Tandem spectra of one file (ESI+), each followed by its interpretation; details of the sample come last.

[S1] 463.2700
strong (>30%): 81.0700 93.0697 95.0853 99.0441 107.0854 109.1012 121.1009 123.0802 125.0962 163.1118 209.1168 463.2667
medium (5-30%): 109.0646 167.1065
Annotation: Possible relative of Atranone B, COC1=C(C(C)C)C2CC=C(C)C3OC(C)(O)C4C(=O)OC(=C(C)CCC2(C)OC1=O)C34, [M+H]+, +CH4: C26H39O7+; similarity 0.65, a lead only. Candidate ion formulas, none certain: C27H35N4O3+ (100% of fragment height). If right, neutral C27H34N4O3, [M+H]+. Assuming C27H35N4O3+: assigned ions: 209.1168 C12H17O3+, 167.1065 C10H15O2+, 163.1118 C11H15O+, 109.1012 C8H13+, 109.0646 C7H9O+, 107.0854 C8H11+, 99.0441 C5H7O2+, 95.0853 C7H11+, 93.0697 C7H9+, 81.0700 C6H9+. Elutes at 5.6 min.

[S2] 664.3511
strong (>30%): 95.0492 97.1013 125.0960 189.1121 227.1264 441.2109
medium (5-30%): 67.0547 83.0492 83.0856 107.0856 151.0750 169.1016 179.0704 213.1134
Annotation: Best ion formula, uncertain: C31H54NO14+. Elutes at 5.0 min.
Peak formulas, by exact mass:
- 67.0547 C5H7+
- 83.0492 C5H7O+
- 83.0856 C6H11+
- 95.0492 C6H7O+
- 97.1013 C7H13+
- 107.0856 C8H11+
- 151.0750 C9H11O2+
- 169.1016 C13H13+
- 179.0704 C10H11O3+
- 189.1121 C9H17O4+
- 441.2109 C22H33O9+

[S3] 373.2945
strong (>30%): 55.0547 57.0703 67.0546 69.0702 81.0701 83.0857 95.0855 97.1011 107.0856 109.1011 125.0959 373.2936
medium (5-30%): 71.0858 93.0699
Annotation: A weak lead: MG 18:1;O, C21H40O5, [M+H]+. Elutes at 5.5 min.
Peak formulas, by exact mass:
- 55.0547 C4H7+
- 57.0703 C4H9+
- 67.0546 C5H7+
- 69.0702 C5H9+
- 71.0858 C5H11+
- 81.0701 C6H9+
- 83.0857 C6H11+
- 93.0699 C7H9+
- 95.0855 C7H11+
- 97.1011 C7H13+
- 107.0856 C8H11+
- 109.1011 C8H13+
- 373.2936 C21H41O5+ (precursor)

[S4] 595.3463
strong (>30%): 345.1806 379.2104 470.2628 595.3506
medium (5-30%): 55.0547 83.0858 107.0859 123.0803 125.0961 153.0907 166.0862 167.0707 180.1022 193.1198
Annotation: Best ion formula, uncertain: C32H51O10+. Some main peaks are unassigned, so the spectrum may be mixed. Elutes at 4.8 min.

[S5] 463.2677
strong (>30%): 81.0701 93.0698 95.0854 99.0441 107.0856 109.0648 109.1011 119.0855 121.1009 123.0805 125.0961 127.1116 155.1064 463.2737
Annotation: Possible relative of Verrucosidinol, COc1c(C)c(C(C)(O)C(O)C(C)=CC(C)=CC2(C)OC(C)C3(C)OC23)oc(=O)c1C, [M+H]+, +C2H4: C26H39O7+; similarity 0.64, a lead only. Candidate ion formulas, none certain: C26H39O7+ (100% of fragment height). If right, neutral C26H38O7, [M+H]+. Assuming C26H39O7+: assigned ions: 155.1064 C9H15O2+, 127.1116 C8H15O+, 119.0855 C9H11+, 109.1011 C8H13+, 109.0648 C7H9O+, 107.0856 C8H11+, 99.0441 C5H7O2+, 95.0854 C7H11+, 93.0698 C7H9+, 81.0701 C6H9+. Elutes at 5.0 min.

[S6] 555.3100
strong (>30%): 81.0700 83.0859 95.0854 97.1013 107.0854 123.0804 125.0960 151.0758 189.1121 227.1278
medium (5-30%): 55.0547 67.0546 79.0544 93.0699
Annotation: Candidate ion formulas, none certain: C36H43O5+ (100% of fragment height). Assuming C36H43O5+: assigned ions: 227.1278 C12H19O4+, 189.1121 C9H17O4+, 151.0758 C9H11O2+, 107.0854 C8H11+, 97.1013 C7H13+, 95.0854 C7H11+, 93.0699 C7H9+, 83.0859 C6H11+, 81.0700 C6H9+, 79.0544 C6H7+, 67.0546 C5H7+, 55.0547 C4H7+. Elutes at 4.9 min.

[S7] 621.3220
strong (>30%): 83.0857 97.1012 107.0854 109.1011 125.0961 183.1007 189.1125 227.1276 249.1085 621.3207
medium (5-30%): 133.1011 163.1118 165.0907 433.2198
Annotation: Small ions: 163.1118 C11H15O+, 133.1011 C10H13+, 109.1011 C8H13+, 107.0854 C8H11+, 97.1012 C7H13+, 83.0857 C6H11+. Elutes at 5.7 min.

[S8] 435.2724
strong (>30%): 81.0700 93.0699 95.0857 99.0441 107.0856 109.0648 111.0803 121.1007 123.0804 125.0963 135.0809 149.0960 163.1118 165.0908
Annotation: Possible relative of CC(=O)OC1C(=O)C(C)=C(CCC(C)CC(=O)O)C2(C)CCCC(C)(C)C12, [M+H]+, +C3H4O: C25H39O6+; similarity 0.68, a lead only. Candidate ion formulas, none certain: C25H39O6+ (100% of fragment height). Assuming C25H39O6+: peaks explained: 165.0908 C10H13O2+, 163.1118 C11H15O+, 149.0960 C10H13O+, 111.0803 C7H11O+, 109.0648 C7H9O+, 107.0856 C8H11+, 99.0441 C5H7O2+, 95.0857 C7H11+, 93.0699 C7H9+, 81.0700 C6H9+. Elutes at 5.1 min.

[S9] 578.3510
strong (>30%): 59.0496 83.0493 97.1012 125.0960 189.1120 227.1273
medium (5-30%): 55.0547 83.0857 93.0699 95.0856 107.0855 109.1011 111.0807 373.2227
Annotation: Best ion formula, uncertain: C28H52NO11+. Elutes at 5.3 min.
Peak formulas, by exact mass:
- 55.0547 C4H7+
- 59.0496 C3H7O+
- 83.0493 C5H7O+
- 83.0857 C6H11+
- 93.0699 C7H9+
- 95.0856 C7H11+
- 97.1012 C7H13+
- 107.0855 C8H11+
- 109.1011 C8H13+
- 111.0807 C7H11O+
- 189.1120 C9H17O4+
- 227.1273 C12H19O4+
- 373.2227 C19H33O7+

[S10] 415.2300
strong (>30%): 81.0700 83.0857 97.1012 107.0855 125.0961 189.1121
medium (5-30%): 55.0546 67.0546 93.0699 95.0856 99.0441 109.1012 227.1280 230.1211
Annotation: Candidate ion formulas, none certain: C19H36NaO8+ (95% of fragment height). Small ions: 109.1012 C8H13+, 107.0855 C8H11+, 99.0441 C5H7O2+, 97.1012 C7H13+, 95.0856 C7H11+, 93.0699 C7H9+, 83.0857 C6H11+, 81.0700 C6H9+, 67.0546 C5H7+, 55.0546 C4H7+. Elutes at 4.7 min.

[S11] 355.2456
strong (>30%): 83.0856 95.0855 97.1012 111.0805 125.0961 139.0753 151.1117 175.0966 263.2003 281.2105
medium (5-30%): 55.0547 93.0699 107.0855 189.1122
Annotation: Small ions: 151.1117 C10H15O+, 139.0753 C8H11O2+, 111.0805 C7H11O+, 107.0855 C8H11+, 97.1012 C7H13+, 95.0855 C7H11+, 93.0699 C7H9+, 83.0856 C6H11+. Elutes at 5.2 min.

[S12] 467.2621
strong (>30%): 467.2561
medium (5-30%): 69.0702 81.0700 93.0699 95.0853 107.0858 109.0649 109.1013 121.1012 123.0803 125.0962 145.1009 163.1121 227.1278
Annotation: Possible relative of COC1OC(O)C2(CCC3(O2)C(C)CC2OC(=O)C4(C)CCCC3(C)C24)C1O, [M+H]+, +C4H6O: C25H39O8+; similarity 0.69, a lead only. Candidate ion formulas, none certain: C25H39O8+ (96% of fragment height). Small ions: 163.1121 C11H15O+, 145.1009 C11H13+, 109.1013 C8H13+, 109.0649 C7H9O+, 107.0858 C8H11+, 95.0853 C7H11+, 93.0699 C7H9+, 81.0700 C6H9+, 69.0702 C5H9+. Elutes at 5.4 min.

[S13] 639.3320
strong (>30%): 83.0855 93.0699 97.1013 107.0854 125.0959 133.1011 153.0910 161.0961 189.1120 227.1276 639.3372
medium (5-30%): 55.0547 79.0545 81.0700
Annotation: Best ion formula, uncertain: C31H52NaO12+. Another ion of the same compound would help confirm this. Elutes at 5.4 min.
Peak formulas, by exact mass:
- 55.0547 C4H7+
- 79.0545 C6H7+
- 81.0700 C6H9+
- 83.0855 C6H11+
- 93.0699 C7H9+
- 97.1013 C7H13+
- 107.0854 C8H11+
- 133.1011 C10H13+
- 153.0910 C9H13O2+
- 161.0961 C11H13O+
- 189.1120 C9H17O4+
- 227.1276 C12H19O4+
- 639.3372 C31H52NaO12+ (precursor)

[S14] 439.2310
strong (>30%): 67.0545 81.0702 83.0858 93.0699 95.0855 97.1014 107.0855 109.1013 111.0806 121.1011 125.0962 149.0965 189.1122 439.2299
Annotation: Candidate ion formulas, none certain: C23H35O8+ (100% of fragment height). Small ions: 149.0965 C10H13O+, 111.0806 C7H11O+, 109.1013 C8H13+, 107.0855 C8H11+, 97.1014 C7H13+, 95.0855 C7H11+, 93.0699 C7H9+, 83.0858 C6H11+, 81.0702 C6H9+, 67.0545 C5H7+. Elutes at 5.3 min.

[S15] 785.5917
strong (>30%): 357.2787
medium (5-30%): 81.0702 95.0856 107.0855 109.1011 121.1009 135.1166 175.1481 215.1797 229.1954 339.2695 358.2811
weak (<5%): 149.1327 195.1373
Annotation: The ion is C48H81O8+. This scan alone may not settle the call. Elutes at 5.7 min.
Peak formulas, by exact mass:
- 81.0702 C6H9+
- 95.0856 C7H11+
- 107.0855 C8H11+
- 109.1011 C8H13+
- 135.1166 C10H15+
- 149.1327 C11H17+
- 175.1481 C13H19+
- 195.1373 C12H19O2+
- 215.1797 C16H23+
- 229.1954 C17H25+
- 357.2787 C24H37O2+
Possible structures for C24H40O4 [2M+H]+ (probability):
- Deoxycholic acid, CC(CCC(=O)O)C1CCC2C3CCC4CC(O)CCC4(C)C3CC(O)C12C, p=30%
- ChenoDeoxyCholic acid, CC(CCC(=O)O)C1CCC2C3C(O)CC4CC(O)CCC4(C)C3CCC12C, p=12%
- Hyodeoxycholic acid, CC(CCC(=O)O)C1CCC2C3CC(O)C4CC(O)CCC4(C)C3CCC12C, p=5%
- CC(CCC(=O)O)C1CCC2C3CCC4CC(O)CCC4(C)C3C(O)CC12C, p=4%
- 1beta,3alpha-Dihydroxy-5beta-cholan-24-oic Acid, CC(CCC(=O)O)C1CCC2C3CCC4CC(O)CC(O)C4(C)C3CCC12C, p=3%
- other, p=46%

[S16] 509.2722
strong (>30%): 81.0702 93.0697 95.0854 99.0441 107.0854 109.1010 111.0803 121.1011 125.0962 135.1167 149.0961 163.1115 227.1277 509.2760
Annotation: Candidate ion formulas, none certain: C25H42NaO9+ (96% of fragment height). Small ions: 163.1115 C11H15O+, 149.0961 C10H13O+, 135.1167 C10H15+, 111.0803 C7H11O+, 109.1010 C8H13+, 107.0854 C8H11+, 99.0441 C5H7O2+, 95.0854 C7H11+, 93.0697 C7H9+, 81.0702 C6H9+. Elutes at 5.1 min.

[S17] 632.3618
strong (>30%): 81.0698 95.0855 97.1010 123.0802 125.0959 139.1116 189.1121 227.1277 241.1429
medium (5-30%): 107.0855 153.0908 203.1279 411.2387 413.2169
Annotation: Candidate ion formulas, none certain: C31H54NO12+ (100% of fragment height). Small ions: 139.1116 C9H15O+, 107.0855 C8H11+, 97.1010 C7H13+, 95.0855 C7H11+, 81.0698 C6H9+. Elutes at 5.7 min.

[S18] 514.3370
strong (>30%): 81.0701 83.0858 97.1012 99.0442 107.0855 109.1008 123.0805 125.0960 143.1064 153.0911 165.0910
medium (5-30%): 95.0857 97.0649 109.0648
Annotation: Likely formula C27H44O8 ([M+NH4]+, ion C27H48NO8+). Elutes at 4.9 min.
Peak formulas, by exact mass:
- 81.0701 C6H9+
- 83.0858 C6H11+
- 95.0857 C7H11+
- 97.0649 C6H9O+
- 97.1012 C7H13+
- 99.0442 C5H7O2+
- 107.0855 C8H11+
- 109.0648 C7H9O+
- 109.1008 C8H13+
- 143.1064 C8H15O2+
- 153.0911 C9H13O2+
- 165.0910 C10H13O2+

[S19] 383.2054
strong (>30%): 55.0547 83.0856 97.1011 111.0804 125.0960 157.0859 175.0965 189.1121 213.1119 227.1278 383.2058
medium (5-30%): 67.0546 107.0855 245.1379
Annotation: Best ion formula, uncertain: C20H31O7+. This scan alone may not settle the call. Elutes at 5.4 min.
Peak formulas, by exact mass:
- 55.0547 C4H7+
- 67.0546 C5H7+
- 83.0856 C6H11+
- 97.1011 C7H13+
- 107.0855 C8H11+
- 111.0804 C7H11O+
- 157.0859 C8H13O3+
- 175.0965 C8H15O4+
- 189.1121 C9H17O4+
- 213.1119 C11H17O4+
- 227.1278 C12H19O4+
- 245.1379 C12H21O5+
- 383.2058 C20H31O7+ (precursor)

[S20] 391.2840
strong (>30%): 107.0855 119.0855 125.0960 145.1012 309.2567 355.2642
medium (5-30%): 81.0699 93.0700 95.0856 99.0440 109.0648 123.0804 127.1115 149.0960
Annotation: Tentatively 12-Ketolithocholic acid, CC(CCC(=O)O)C1CCC2C3CCC4CC(O)CCC4(C)C3CC(=O)C12C (C24H38O4, [M+H]+). Elutes at 5.4 min.
Peak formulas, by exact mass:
- 81.0699 C6H9+
- 93.0700 C7H9+
- 95.0856 C7H11+
- 99.0440 C5H7O2+
- 107.0855 C8H11+
- 109.0648 C7H9O+
- 119.0855 C9H11+
- 127.1115 C8H15O+
- 145.1012 C11H13+
- 149.0960 C10H13O+
- 309.2567 C23H33+ (loss of CH6O4)
- 355.2642 C24H35O2+ (loss of 2 H2O)
Possible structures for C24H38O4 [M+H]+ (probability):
- 12-Ketolithocholic acid, CC(CCC(=O)O)C1CCC2C3CCC4CC(O)CCC4(C)C3CC(=O)C12C, p=53%
- 3a,7k-chenodeoxy-cholic-acid, CC(CCC(=O)O)C1CCC2C3C(=O)CC4CC(O)CCC4(C)C3CCC12C, p=9%
- 3beta-Hydroxy-11-oxo-5beta-cholan-24-oic Acid, CC(CCC(=O)O)C1CCC2C3CCC4CC(O)CCC4(C)C3C(=O)CC12C, p=9%
- 7beta-Hydroxy-12-oxo-5beta-cholan-24-oic Acid, CC(CCC(=O)O)C1CCC2C3C(O)CC4CCCCC4(C)C3CC(=O)C12C, p=6%
- CC(CCC(=O)O)C1CCC2C3CC(=O)C4CC(O)CCC4(C)C3CCC12C, p=5%
- other, p=18%

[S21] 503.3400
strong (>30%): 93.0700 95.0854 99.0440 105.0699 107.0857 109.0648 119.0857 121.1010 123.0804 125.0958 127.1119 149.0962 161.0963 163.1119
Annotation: Candidate ion formulas, none certain: C27H51O6S+ (100% of fragment height). Small ions: 163.1119 C11H15O+, 149.0962 C10H13O+, 127.1119 C8H15O+, 119.0857 C9H11+, 109.0648 C7H9O+, 107.0857 C8H11+, 105.0699 C8H9+, 99.0440 C5H7O2+, 95.0854 C7H11+, 93.0700 C7H9+. Elutes at 5.1 min.

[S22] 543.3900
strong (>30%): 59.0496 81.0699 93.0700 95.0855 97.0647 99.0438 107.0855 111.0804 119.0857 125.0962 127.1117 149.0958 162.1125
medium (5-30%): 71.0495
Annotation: Best ion formula, uncertain: C30H55O8+. Elutes at 4.9 min.
Peak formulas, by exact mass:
- 59.0496 C3H7O+
- 71.0495 C4H7O+
- 81.0699 C6H9+
- 93.0700 C7H9+
- 95.0855 C7H11+
- 97.0647 C6H9O+
- 99.0438 C5H7O2+
- 107.0855 C8H11+
- 111.0804 C7H11O+
- 119.0857 C9H11+
- 127.1117 C8H15O+
- 149.0958 C10H13O+
Possible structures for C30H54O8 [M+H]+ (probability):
- CC(C)(O)C1CCC(C)(C2CCC(C)(C(O)CCC(O)C3(C)CCC(C4(C)CCC(C(C)(C)O)O4)O3)O2)O1, p=7%
- CC(C)(O)C1CCC(C)(C(O)CCC(C)(O)C2CCC3OC(C4(C)CCC(C(C)(C)O)O4)CCC3(C)O2)O1 (in silico), p=7%
- other, p=86%

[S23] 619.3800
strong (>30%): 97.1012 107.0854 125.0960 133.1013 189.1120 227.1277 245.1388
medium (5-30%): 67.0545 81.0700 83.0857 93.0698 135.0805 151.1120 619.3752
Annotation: Candidate ion formulas, none certain: C33H56NaO9+ (97% of fragment height). Small ions: 151.1120 C10H15O+, 133.1013 C10H13+, 107.0854 C8H11+, 97.1012 C7H13+, 93.0698 C7H9+, 83.0857 C6H11+, 81.0700 C6H9+, 67.0545 C5H7+. Elutes at 5.3 min.

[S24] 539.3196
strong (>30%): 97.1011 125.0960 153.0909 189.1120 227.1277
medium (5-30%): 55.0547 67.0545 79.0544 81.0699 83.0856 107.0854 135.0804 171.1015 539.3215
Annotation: Best ion formula, uncertain: C29H47O9+. Another ion of the same compound would help confirm this. Elutes at 5.5 min.
Peak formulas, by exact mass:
- 55.0547 C4H7+
- 67.0545 C5H7+
- 79.0544 C6H7+
- 81.0699 C6H9+
- 83.0856 C6H11+
- 97.1011 C7H13+
- 107.0854 C8H11+
- 153.0909 C9H13O2+
- 171.1015 C9H15O3+
- 189.1120 C9H17O4+
- 227.1277 C12H19O4+
- 539.3215 C29H47O9+ (precursor)

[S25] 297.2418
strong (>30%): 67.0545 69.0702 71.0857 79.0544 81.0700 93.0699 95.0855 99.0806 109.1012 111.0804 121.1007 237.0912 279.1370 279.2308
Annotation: Probably FA 18:2;O, C18H32O3, as [M+H]+. Elutes at 5.2 min.
Peak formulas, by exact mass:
- 67.0545 C5H7+
- 69.0702 C5H9+
- 71.0857 C5H11+
- 79.0544 C6H7+
- 81.0700 C6H9+
- 93.0699 C7H9+
- 95.0855 C7H11+
- 99.0806 C6H11O+
- 109.1012 C8H13+
- 111.0804 C7H11O+

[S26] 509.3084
strong (>30%): 79.0544 81.0699 83.0858 93.0700 95.0855 97.1010 99.0440 107.0856 109.1011 111.0803 121.1010 125.0961 149.0956 509.3091
Annotation: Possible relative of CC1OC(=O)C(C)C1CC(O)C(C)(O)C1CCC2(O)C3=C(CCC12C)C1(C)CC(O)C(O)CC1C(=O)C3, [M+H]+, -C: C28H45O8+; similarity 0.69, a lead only. Candidate ion formulas, none certain: C26H46NaO8+ (100% of fragment height). Small ions: 149.0956 C10H13O+, 111.0803 C7H11O+, 109.1011 C8H13+, 107.0856 C8H11+, 99.0440 C5H7O2+, 97.1010 C7H13+, 95.0855 C7H11+, 93.0700 C7H9+, 83.0858 C6H11+, 81.0699 C6H9+, 79.0544 C6H7+. Elutes at 5.7 min.

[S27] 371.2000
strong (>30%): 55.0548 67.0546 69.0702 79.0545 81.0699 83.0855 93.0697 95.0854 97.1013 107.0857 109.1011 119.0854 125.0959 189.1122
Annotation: Candidate ion formulas, none certain: C26H27O2+ (86% of fragment height); C18H31N2O4S+ (95% of fragment height). Assuming C26H27O2+: main product ions: 119.0854 C9H11+, 109.1011 C8H13+, 107.0857 C8H11+, 97.1013 C7H13+, 95.0854 C7H11+, 93.0697 C7H9+, 83.0855 C6H11+, 81.0699 C6H9+, 79.0545 C6H7+, 69.0702 C5H9+, 67.0546 C5H7+, 55.0548 C4H7+. Elutes at 4.6 min.

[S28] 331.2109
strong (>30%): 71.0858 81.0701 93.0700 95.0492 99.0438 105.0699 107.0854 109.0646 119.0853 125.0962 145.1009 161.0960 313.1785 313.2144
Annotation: Best ion formula, uncertain: C17H31O6+. Elutes at 5.0 min.
Peak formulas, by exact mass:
- 71.0858 C5H11+
- 81.0701 C6H9+
- 93.0700 C7H9+
- 95.0492 C6H7O+
- 99.0438 C5H7O2+
- 105.0699 C8H9+
- 107.0854 C8H11+
- 109.0646 C7H9O+
- 119.0853 C9H11+
- 145.1009 C11H13+
- 161.0960 C11H13O+

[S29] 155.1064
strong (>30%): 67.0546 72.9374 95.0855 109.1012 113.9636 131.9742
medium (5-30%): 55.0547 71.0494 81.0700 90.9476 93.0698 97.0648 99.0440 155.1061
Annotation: Likely formula C9H14O2 ([M+H]+, ion C9H15O2+). Elutes at 5.7 min.
Peak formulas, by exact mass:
- 55.0547 C4H7+
- 67.0546 C5H7+ (loss of C4H8O2)
- 71.0494 C4H7O+ (loss of C5H8O)
- 81.0700 C6H9+ (loss of C3H6O2)
- 93.0698 C7H9+ (loss of C2H6O2)
- 95.0855 C7H11+ (loss of C2H4O2)
- 97.0648 C6H9O+ (loss of C3H6O)
- 99.0440 C5H7O2+ (loss of C4H8)
- 109.1012 C8H13+ (loss of CH2O2)
- 155.1061 C9H15O2+ (precursor)

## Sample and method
Organism or sample type: Homo sapiens
Acquired on: Q Exactive
Study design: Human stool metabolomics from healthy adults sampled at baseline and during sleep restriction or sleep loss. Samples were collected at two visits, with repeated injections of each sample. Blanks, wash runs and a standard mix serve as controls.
Run details: time: visit 2; treatment: sleep restriction/sleep loss; material: stool; method: C18 reverse phase, positive mode, Q Exactive; extract: ethanol-water (9:1)
Project: ONR Primary - Stool
